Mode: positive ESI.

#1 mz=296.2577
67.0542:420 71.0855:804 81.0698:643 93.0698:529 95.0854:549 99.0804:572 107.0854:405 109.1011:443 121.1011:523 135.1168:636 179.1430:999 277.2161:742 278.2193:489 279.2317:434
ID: Losses from the precursor: NH3 to 279.2317. Ion C18H34NO2+, likely [M+NH4]+ of C18H30O2; structure open. The spectrum may be mixed. RT = 4.6 min Collision energy 30.

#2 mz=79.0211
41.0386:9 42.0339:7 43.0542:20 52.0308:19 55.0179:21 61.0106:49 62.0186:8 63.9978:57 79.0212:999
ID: Losses from the precursor: H2O to 61.0106. Likely Dimethyl sulfoxide, C[S+](C)[O-] (C2H6OS, [M+H]+). Class: Sulfoxides. RT = 4.7 min Collision energy 30.
Chance of each structure for C2H6OS [M+H]+: Dimethyl sulfoxide, C[S+](C)[O-]: 84% | 2-Mercaptoethanol, OCCS: 9% | something else: 7%

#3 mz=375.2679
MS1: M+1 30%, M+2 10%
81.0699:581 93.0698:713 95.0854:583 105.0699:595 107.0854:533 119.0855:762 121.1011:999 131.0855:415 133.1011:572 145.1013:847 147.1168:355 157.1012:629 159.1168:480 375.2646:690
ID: Fragments with one fitting formula: 157.1012 C12H13+, 145.1013 C11H13+, 121.1011 C9H13+, 119.0855 C9H11+, 93.0698 C7H9+. Ranked ion formulas (unconfirmed): C27H35O+ (100% of fragment height). RT = 4.8 min Collision energy 30.

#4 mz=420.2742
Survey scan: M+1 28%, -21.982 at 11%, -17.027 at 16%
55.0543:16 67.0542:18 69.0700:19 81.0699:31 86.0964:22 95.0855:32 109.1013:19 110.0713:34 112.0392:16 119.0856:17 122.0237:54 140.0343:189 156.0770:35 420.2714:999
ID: Ranked ion formulas (unconfirmed): C24H38NO5+ (88% of fragment height). Assuming C24H38NO5+: fragments: 109.1013 C8H13+, 95.0855 C7H11+, 81.0699 C6H9+, 69.0700 C5H9+. RT = 4.8 min Collision energy 30.

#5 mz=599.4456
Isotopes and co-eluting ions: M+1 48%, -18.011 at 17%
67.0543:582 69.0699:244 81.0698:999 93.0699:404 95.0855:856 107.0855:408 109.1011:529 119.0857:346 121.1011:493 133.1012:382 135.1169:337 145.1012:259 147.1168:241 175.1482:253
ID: Fragments with one fitting formula: 121.1011 C9H13+, 109.1011 C8H13+, 95.0855 C7H11+, 81.0698 C6H9+, 67.0543 C5H7+. Ranked ion formulas (unconfirmed): C41H59O3+ (100% of fragment height). If right, neutral C41H58O3, [M+H]+. RT = 4.8 min Collision energy 30.

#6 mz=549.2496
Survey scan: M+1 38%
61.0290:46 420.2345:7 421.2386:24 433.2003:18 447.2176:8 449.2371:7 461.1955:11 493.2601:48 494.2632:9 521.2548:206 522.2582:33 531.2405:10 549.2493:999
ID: Losses from the precursor: CO to 521.2548. Fragments with one fitting formula: 61.0290 C2H5O2+. Ranked ion formulas (unconfirmed): C27H42NaO8S+ (82% of fragment height). RT = 4.8 min Collision energy 30.

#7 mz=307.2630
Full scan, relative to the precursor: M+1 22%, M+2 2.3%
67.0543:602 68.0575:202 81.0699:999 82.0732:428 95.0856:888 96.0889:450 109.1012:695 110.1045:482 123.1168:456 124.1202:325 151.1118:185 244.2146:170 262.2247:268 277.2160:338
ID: Ion C20H35O2+, likely [M+H]+ of C20H34O2; structure open. Class: Fatty Acyls. RT = 4.9 min Collision energy 30.

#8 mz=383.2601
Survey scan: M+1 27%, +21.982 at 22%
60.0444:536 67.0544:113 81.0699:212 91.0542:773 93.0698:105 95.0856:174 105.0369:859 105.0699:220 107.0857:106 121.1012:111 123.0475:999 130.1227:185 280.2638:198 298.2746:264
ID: Main product ions: 121.1012 C9H13+, 105.0699 C8H9+, 95.0856 C7H11+, 91.0542 C7H7+, 81.0699 C6H9+, 67.0544 C5H7+. Best ion formula, uncertain: C25H35O3+. Some main peaks are unassigned, so the spectrum may be mixed. RT = 4.9 min Collision energy 30.

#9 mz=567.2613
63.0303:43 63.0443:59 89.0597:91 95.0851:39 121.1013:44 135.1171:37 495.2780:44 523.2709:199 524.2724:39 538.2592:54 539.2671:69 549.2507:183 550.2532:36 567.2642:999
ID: Losses from the precursor: H2O to 549.2507, CO to 539.2671, CO2 to 523.2709. Best ion formula, uncertain: C30H36FN4O6+. The spectrum may be mixed. RT = 5.0 min Collision energy 30.

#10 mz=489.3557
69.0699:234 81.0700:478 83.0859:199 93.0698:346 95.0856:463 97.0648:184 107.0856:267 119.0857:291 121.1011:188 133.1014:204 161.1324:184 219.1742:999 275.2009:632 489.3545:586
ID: Fragments with one fitting formula: 119.0857 C9H11+, 107.0856 C8H11+, 95.0856 C7H11+, 93.0698 C7H9+, 81.0700 C6H9+. Ranked ion formulas (unconfirmed): C30H49O5+ (93% of fragment height). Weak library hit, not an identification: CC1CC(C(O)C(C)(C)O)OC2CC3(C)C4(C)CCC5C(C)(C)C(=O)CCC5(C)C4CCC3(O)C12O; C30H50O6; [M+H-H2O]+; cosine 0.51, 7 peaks. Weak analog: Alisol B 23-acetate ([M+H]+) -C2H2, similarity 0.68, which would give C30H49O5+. RT = 5.0 min Collision energy 30.

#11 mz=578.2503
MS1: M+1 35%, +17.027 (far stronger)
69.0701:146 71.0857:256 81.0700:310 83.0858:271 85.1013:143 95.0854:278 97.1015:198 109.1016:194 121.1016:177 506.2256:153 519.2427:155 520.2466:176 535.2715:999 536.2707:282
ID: Fragments with one fitting formula: 97.1015 C7H13+, 95.0854 C7H11+, 83.0858 C6H11+, 81.0700 C6H9+, 71.0857 C5H11+. RT = 5.0 min Collision energy 30.

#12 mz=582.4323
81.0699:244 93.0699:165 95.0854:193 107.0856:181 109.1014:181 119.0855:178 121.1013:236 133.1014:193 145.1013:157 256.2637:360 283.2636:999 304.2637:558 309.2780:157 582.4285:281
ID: Best ion formula, uncertain: C40H56NO2+. This ion alone may not settle the call. The spectrum may be mixed. RT = 5.1 min Collision energy 30.

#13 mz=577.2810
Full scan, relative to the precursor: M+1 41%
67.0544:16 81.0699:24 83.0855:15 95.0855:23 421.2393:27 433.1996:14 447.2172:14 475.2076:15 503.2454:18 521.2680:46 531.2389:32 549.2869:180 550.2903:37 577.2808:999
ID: Losses from the precursor: CO to 549.2869, C2H6O to 531.2389. Fragments with one fitting formula: 95.0855 C7H11+, 83.0855 C6H11+, 81.0699 C6H9+, 67.0544 C5H7+. RT = 5.1 min Collision energy 30.

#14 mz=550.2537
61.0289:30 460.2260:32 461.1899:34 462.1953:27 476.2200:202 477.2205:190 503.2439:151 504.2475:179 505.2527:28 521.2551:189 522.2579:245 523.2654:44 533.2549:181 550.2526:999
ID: Losses from the precursor: CO to 522.2579, CH2O2 to 504.2475. Fragments with one fitting formula: 61.0289 C2H5O2+. RT = 5.1 min Collision energy 30.

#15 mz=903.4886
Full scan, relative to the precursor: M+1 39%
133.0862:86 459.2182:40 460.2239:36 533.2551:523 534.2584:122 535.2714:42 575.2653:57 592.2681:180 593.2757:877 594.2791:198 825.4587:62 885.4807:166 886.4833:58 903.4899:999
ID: Losses from the precursor: H2O to 885.4807. Fragments with one fitting formula: 133.0862 C6H13O3+. RT = 5.1 min Collision energy 30.

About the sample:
Sample origin: Medicago sativa (alfalfa silage)
Mass spectrometer: Thermo Orbitrap Exploris 120
Study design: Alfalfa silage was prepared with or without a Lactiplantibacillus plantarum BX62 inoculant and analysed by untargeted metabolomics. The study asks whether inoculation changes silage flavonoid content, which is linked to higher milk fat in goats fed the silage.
This injection: treatment: no inoculation (water spray control); material: alfalfa silage; method: positive mode; factor: No inoculation; sample source: CK Silage
Dataset: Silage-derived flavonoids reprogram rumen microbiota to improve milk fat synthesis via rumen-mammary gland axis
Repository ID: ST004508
